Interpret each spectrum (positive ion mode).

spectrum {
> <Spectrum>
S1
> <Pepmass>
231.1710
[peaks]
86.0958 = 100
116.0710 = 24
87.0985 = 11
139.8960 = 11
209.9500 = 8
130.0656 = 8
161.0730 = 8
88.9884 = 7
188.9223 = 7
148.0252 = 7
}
C11H23N2O3+; most likely C11H22N2O3 as [M+H]+. No structure assigned. Class: Carboxylic acids and derivatives. Confidence 0.82. Retention 112 s.
Peak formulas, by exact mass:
- 116.0710: C5H10NO2+
- 86.0958: C5H12N+

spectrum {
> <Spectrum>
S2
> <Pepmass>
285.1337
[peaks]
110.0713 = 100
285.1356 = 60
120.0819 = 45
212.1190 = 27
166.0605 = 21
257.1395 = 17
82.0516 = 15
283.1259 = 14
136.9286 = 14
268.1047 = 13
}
C15H17N4O2+; most likely C15H16N4O2 as [M+H]+. No structure assigned. This scan alone may not settle the call. Confidence 0.74. Retention 114 s.
Structure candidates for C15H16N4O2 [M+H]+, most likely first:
- 32% CYCLO(-HIS-PHE), O=C1NC(Cc2cnc[nH]2)C(=O)NC1Cc1ccccc1
- 68% other
Peak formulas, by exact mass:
- 285.1356: precursor
- 257.1395: C14H17N4O+ loss of CO
- 166.0605: C7H8N3O2+
- 110.0713: C5H8N3+

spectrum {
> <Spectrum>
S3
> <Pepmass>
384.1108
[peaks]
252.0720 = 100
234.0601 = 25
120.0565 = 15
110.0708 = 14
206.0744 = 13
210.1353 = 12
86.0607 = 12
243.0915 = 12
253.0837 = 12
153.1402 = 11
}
Mass differences fit C2H8NO4P to 243.0915. Low-mass fragments fit 110.0708 C5H8N3+, 86.0607 C4H8NO+. No confident formula. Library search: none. Retention 114 s.

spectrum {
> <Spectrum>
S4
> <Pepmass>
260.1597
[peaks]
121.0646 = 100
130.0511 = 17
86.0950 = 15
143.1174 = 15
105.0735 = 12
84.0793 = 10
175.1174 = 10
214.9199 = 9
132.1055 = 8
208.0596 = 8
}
C11H22N3O4+; most likely C11H21N3O4 as [M+H]+. No structure assigned. This scan alone may not settle the call. Confidence 0.73. Retention 117 s.
Structure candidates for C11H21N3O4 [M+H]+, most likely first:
- 16% Gly-Ala-Ile, CCC(C)C(NC(=O)C(C)NC(=O)CN)C(=O)O
- 8% Gly-Ile-Ala, CCC(C)C(NC(=O)CN)C(=O)NC(C)C(=O)O
- 7% Ala-Gly-Ile, CCC(C)C(NC(=O)CNC(=O)C(C)N)C(=O)O
- 69% other
Peak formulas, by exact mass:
- 143.1174: C7H15N2O+
- 121.0646: C8H9O+

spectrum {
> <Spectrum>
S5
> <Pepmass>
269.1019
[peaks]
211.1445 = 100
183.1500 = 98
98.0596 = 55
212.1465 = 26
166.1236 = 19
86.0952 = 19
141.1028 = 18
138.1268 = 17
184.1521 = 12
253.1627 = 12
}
No confident formula. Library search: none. Retention 117 s.

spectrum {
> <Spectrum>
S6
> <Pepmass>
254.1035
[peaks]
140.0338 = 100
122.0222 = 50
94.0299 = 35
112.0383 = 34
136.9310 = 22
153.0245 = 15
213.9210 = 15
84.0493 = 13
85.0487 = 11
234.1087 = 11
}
Best ion formula, uncertain: C12H16NO5+. This scan alone may not settle the call. Retention 119 s.

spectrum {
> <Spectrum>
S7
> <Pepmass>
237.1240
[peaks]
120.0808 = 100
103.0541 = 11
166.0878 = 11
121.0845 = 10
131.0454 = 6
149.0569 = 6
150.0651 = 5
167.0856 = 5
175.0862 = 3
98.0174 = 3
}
C12H17N2O3+; most likely C12H16N2O3 as [M+H]+. No structure assigned. This scan alone may not settle the call. Confidence 0.87. Retention 121 s.
Structure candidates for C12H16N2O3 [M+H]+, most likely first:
- 30% beta-Ala-Phe, NCCC(=O)NC(Cc1ccccc1)C(=O)O
- 25% Ala-phe, CC(N)C(=O)NC(Cc1ccccc1)C(=O)O
- 45% other
Peak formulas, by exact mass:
- 131.0454: C4H7N2O3+
- 120.0808: C8H10N+
- 103.0541: C8H7+

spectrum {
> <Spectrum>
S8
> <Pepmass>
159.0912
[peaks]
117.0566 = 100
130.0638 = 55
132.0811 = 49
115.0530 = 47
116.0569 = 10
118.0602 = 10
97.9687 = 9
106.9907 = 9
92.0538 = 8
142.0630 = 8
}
C10H11N2+; most likely C10H10N2 as [M+H]+. No structure assigned. Class: Indoles and derivatives. This scan alone may not settle the call. Confidence 0.88. Retention 122 s.
Structure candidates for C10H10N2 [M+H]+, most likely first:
- 35% 1,2,3,4-tetrahydropyrrolo[2,3-b]indole, c1ccc2c3c([nH]c2c1)NCC3
- 13% 3-(aziridin-2-yl)-1H-indole, c1ccc2c(C3CN3)c[nH]c2c1
- 7% 2-(1H-indol-3-yl)ethanimine, N=CCc1c[nH]c2ccccc12
- 45% other
Peak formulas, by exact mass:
- 132.0811: C9H10N+ loss of HCN
- 117.0566: C8H7N+•
- 115.0530: C9H7+ loss of CH4N2

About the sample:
Source: Lactobacillus gasseri
Instrument: maXis
Study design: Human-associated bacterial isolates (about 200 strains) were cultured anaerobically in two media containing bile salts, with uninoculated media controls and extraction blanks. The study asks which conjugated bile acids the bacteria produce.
Time: 72 h anaerobic incubation
Extract: methanol
Strain: Lactobacillus gasseri EX336960VC15
Method: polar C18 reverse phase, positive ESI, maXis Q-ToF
Medium: fecal culture medium with bile salts
Material: bacterial culture
Project: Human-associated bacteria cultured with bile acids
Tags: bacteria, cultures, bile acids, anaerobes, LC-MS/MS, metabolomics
